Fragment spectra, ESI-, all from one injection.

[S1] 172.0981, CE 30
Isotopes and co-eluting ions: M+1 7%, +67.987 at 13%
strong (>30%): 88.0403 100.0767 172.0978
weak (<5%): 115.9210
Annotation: C8H14NO3-; most likely C8H15NO3 as [M-H]-. No structure assigned. Retention time: 5.3 min.
Peaks:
172.0978: C8H14NO3- precursor
100.0767: C5H10NO-
88.0403: C3H6NO2-
Structure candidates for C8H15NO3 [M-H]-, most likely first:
isovalerylalanine, CC(C)CC(=O)NC(C)C(=O)O, p=0.30
3-(pentanoylamino)propanoic acid, CCCCC(=O)NCCC(=O)O (in silico), p=0.04
not listed, p=0.66

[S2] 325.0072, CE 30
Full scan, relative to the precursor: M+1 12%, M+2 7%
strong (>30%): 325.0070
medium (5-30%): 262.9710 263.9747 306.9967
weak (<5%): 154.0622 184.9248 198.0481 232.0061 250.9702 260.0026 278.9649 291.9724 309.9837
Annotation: Ion formula probably C11H9N4O4S2-. Retention time: 5.0 min.
Peaks:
325.0070: C11H9N4O4S2- precursor
309.9837: C10H6N4O4S2-•
306.9967: C11H7N4O3S2-

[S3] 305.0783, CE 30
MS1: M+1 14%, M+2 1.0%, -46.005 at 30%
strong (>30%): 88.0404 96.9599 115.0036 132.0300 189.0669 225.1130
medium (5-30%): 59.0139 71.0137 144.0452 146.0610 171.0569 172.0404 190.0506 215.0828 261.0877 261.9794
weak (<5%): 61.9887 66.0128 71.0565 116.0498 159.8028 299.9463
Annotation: Neutral losses: CO2 to 261.0877. Retention time: 5.2 min.

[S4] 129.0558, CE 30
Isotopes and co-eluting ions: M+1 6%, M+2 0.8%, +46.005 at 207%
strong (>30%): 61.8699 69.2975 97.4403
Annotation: Ion formula probably C6H9O3-. This scan alone may not settle the call. Some main peaks are unassigned, so the spectrum may be mixed. Retention time: 5.1 min.

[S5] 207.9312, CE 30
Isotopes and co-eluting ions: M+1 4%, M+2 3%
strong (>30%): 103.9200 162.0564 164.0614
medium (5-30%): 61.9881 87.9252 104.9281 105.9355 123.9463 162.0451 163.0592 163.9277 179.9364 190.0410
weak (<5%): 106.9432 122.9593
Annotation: Likely iron adduct ion: FeC3H4O7-. Retention time: 5.3 min.

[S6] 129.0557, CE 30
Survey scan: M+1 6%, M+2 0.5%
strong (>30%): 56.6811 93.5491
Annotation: The ion is C6H9O3-. This scan alone may not settle the call. Some main peaks are unassigned, so the spectrum may be mixed. Retention time: 5.4 min.

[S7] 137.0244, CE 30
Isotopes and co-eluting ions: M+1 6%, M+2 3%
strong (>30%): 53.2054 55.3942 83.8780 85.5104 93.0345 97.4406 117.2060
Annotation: The ion is C7H5O3-. This scan alone may not settle the call. Some main peaks are unassigned, so the spectrum may be mixed. Retention time: 4.9 min.

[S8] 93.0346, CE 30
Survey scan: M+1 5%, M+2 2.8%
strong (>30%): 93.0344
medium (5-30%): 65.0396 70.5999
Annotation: The ion is C6H5O-. May be an in-source fragment. Retention time: 5.1 min.

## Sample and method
Instrument: Thermo Scientific Q Exactive Plus
MassIVE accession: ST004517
